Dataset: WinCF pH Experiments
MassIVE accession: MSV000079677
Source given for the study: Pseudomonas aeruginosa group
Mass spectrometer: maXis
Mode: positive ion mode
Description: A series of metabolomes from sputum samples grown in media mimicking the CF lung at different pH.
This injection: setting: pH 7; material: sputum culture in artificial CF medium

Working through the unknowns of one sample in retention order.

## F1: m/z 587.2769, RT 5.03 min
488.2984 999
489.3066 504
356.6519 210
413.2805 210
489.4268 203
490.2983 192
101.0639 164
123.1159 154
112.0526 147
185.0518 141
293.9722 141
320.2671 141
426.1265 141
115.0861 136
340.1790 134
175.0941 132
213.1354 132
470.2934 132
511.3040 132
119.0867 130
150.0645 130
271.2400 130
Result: Small ions: 123.1159 C9H15+, 115.0861 C5H11N2O+.

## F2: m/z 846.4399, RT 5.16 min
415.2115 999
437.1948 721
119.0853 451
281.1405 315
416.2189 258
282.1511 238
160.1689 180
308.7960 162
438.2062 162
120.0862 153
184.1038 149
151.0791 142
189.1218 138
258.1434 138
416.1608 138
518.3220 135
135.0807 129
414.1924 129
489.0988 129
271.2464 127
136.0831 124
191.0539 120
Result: Small ions: 160.1689 C9H22NO+, 135.0807 C9H11O+, 119.0853 C9H11+.

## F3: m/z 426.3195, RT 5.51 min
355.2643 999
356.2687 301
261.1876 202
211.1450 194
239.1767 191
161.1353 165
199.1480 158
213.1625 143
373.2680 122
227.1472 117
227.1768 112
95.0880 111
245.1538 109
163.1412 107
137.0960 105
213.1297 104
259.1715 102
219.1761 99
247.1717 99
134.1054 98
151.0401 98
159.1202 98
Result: Tentatively cholic acid, CC(CCC(=O)O)C1CCC2C3C(O)CC4CC(O)CCC4(C)C3CC(O)C12C or a related isomer (C24H40O5, [M+NH4]+).

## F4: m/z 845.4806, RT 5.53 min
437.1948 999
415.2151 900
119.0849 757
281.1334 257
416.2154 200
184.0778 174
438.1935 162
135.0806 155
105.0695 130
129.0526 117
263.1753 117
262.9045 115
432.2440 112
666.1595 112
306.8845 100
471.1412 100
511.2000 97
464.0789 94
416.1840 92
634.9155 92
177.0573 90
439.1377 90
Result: Small ions: 135.0806 C9H11O+, 119.0849 C9H11+, 105.0695 C8H9+.

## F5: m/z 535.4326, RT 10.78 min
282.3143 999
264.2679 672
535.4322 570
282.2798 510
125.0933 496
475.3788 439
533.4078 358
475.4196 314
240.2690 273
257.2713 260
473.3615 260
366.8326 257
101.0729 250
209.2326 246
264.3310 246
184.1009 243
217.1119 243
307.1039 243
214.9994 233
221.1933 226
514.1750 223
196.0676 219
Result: Unassigned.

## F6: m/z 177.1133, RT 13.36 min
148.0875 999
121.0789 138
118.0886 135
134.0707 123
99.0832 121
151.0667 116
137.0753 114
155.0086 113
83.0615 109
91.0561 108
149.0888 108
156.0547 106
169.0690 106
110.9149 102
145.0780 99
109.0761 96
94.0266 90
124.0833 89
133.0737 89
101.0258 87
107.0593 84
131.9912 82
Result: Ion formula probably C9H13N4+.

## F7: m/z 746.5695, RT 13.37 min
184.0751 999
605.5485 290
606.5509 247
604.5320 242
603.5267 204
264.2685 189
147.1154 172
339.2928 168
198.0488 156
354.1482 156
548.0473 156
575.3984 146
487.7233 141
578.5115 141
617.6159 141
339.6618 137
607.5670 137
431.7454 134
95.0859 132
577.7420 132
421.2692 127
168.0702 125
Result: Losses from the precursor: C2H8NO4P to 605.5485. Ion formula probably C41H81NO8P+.

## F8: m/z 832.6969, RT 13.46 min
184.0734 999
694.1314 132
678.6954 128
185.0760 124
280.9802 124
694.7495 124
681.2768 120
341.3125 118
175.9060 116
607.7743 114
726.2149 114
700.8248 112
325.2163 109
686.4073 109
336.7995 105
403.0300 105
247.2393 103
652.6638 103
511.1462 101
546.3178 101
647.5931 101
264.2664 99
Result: Ion formula probably C47H96N2O7P+. The selected precursor is its M+1 isotope peak.
